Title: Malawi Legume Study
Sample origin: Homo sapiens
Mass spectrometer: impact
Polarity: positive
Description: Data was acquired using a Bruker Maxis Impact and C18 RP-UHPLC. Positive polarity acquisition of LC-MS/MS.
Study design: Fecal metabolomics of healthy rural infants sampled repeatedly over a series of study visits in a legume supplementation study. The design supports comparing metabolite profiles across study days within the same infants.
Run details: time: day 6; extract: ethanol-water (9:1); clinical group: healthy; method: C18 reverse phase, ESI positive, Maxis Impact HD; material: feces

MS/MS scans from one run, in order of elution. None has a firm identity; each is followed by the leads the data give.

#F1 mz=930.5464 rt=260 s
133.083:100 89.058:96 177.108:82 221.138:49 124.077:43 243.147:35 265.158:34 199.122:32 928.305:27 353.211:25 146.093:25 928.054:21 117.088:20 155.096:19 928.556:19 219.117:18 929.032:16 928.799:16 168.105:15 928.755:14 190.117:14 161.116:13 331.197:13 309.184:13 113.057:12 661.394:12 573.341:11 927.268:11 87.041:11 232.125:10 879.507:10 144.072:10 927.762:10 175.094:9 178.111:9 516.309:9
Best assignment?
Tentative composition C47H80NO17+. Another ion of the same compound would help confirm this.

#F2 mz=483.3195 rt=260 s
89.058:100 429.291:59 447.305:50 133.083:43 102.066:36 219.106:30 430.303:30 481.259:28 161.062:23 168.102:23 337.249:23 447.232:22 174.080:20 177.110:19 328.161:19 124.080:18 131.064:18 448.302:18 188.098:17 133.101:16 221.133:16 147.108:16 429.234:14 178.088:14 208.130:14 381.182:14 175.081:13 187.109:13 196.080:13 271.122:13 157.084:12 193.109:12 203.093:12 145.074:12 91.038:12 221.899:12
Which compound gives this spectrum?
Tentative composition C29H43N2O4+. A better scan would help confirm this. Much of the strong signal is not assigned to this ion.

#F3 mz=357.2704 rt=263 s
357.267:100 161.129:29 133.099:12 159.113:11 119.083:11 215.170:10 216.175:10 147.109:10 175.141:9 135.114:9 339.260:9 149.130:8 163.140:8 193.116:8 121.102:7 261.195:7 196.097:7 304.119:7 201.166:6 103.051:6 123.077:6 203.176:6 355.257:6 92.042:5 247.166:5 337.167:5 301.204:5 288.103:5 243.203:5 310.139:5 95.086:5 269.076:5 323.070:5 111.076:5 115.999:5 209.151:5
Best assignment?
Mass differences fit H2O to 339.260. By mass alone: 121.102 C9H13+, 95.086 C7H11+.

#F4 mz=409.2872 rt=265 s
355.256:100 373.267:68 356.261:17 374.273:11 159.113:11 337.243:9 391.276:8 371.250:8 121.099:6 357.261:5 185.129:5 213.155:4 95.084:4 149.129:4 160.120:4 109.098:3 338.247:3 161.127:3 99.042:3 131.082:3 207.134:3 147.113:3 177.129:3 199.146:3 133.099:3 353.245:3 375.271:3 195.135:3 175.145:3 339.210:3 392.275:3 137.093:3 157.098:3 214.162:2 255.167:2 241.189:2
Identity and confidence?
Mass differences fit 2 H2O to 373.267, 3 H2O to 355.256. Formula candidates: C23H41N2O2S+ 0.14.

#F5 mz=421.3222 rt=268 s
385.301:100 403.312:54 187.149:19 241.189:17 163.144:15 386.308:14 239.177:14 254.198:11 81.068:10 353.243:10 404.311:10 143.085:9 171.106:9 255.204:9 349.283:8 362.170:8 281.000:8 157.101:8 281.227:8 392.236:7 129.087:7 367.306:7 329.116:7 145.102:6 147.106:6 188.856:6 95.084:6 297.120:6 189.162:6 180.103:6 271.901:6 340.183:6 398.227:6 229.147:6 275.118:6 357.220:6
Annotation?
Mass differences fit H2O to 403.312, 2 H2O to 385.301. By mass alone: 145.102 C11H13+, 143.085 C11H11+.

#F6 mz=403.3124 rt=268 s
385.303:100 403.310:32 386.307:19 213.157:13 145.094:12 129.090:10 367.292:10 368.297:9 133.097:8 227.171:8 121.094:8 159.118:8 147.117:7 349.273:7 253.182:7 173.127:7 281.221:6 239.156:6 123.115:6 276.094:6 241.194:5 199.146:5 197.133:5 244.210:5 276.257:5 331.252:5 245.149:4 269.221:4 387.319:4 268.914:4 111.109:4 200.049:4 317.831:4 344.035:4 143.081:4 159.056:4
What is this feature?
Mass differences fit H2O to 385.303. By mass alone: 159.118 C12H15+, 147.117 C11H15+, 133.097 C5H13N2O2+.

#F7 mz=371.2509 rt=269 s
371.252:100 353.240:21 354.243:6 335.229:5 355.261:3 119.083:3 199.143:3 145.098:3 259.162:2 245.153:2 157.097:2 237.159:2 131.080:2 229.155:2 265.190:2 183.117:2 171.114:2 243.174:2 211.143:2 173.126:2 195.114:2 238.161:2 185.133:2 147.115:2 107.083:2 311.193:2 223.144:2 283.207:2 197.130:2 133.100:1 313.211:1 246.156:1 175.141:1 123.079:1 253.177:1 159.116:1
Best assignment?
Mass differences fit H2O to 353.240, 2 H2O to 335.229.

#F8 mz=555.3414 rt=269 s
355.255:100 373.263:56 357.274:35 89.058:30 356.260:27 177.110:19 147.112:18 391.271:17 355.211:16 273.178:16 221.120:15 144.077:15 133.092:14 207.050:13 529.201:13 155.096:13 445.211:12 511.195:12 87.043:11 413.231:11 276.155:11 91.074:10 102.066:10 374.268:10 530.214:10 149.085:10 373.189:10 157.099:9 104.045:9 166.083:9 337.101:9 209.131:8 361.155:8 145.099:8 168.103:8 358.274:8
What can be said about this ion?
By mass alone: 147.112 C6H15N2O2+, 87.043 C4H7O2+.

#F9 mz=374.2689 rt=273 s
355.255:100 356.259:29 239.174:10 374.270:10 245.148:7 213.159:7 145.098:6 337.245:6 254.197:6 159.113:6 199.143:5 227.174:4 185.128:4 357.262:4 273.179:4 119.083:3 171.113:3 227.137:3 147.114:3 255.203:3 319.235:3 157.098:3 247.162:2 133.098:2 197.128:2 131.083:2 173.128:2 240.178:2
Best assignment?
Tentative composition C23H36NO3+. A better scan would help confirm this. Much of the strong signal is not assigned to this ion.

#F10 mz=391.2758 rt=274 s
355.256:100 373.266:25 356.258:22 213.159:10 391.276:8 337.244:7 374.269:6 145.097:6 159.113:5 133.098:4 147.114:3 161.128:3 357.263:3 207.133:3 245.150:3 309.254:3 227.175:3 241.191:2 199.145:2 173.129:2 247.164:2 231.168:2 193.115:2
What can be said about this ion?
Mass differences fit H2O to 373.266, 2 H2O to 355.256.

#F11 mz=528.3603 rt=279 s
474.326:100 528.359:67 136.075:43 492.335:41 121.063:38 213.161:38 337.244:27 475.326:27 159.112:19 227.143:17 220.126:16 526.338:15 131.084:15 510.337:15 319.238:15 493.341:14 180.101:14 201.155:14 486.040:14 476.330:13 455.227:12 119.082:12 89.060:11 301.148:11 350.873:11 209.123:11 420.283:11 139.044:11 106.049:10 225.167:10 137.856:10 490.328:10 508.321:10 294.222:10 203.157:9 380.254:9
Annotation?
Mass differences fit 3 H2O to 474.326. By mass alone: 106.049 C3H8NO3+, 89.060 C4H9O2+.

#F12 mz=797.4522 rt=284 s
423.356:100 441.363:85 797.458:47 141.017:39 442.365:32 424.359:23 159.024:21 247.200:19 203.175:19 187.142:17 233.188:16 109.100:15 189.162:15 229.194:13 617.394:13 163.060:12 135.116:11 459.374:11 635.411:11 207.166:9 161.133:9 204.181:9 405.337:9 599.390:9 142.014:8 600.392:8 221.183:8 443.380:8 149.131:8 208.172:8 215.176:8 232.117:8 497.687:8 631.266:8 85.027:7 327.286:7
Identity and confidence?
By mass alone: 161.133 C12H17+, 142.014 C5H4NO4+.

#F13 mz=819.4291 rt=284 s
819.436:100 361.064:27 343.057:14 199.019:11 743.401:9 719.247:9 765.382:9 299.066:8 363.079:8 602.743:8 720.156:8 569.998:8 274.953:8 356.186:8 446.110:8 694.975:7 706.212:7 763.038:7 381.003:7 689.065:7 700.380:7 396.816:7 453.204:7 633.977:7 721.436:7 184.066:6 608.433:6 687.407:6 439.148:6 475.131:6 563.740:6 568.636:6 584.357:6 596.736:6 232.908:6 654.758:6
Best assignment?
Tentative composition C42H68KO13+. Another ion of the same compound would help confirm this.

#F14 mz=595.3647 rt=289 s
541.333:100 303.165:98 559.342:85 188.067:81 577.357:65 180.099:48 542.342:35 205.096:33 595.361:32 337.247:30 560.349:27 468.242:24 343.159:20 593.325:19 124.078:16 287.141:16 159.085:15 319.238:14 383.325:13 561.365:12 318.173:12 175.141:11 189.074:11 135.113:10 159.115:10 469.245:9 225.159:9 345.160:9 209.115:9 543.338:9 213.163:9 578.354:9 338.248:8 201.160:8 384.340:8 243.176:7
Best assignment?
Mass differences fit H2O to 577.357, 2 H2O to 559.342, 3 H2O to 541.333.

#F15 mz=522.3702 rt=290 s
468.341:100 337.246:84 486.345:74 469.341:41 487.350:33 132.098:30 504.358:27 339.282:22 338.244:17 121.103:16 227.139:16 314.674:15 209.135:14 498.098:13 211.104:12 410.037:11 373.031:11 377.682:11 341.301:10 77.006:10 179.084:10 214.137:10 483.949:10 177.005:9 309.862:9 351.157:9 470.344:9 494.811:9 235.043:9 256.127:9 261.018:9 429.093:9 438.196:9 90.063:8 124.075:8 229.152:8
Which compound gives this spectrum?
Mass differences fit H2O to 504.358, 3 H2O to 468.341.

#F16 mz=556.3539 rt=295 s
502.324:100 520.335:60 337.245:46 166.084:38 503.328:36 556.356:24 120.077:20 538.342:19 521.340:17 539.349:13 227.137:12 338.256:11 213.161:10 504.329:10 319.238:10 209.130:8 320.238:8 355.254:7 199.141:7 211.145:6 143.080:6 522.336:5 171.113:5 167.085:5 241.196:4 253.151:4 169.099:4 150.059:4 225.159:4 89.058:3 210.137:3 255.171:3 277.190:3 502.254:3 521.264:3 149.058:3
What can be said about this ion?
Mass differences fit H2O to 538.342, 2 H2O to 520.335, 3 H2O to 502.324.
